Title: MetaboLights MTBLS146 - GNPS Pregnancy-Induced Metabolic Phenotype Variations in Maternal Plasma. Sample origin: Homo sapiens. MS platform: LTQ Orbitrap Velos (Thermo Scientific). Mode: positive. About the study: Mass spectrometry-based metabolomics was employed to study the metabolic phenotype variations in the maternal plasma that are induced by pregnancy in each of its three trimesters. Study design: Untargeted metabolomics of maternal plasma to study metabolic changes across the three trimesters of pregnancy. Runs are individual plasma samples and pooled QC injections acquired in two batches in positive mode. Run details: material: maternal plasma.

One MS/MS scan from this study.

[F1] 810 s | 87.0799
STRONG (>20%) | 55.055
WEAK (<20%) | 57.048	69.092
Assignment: Ion formula probably C5H11O+. This scan alone may not settle the call.
Chance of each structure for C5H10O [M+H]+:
- 3-Pentanone, CCC(=O)CC (18%)
- 2-methylbutanal, CCC(C)C=O (4%)
- Methyl isopropyl ketone, CC(=O)C(C)C (3%)
- none of these (75%)
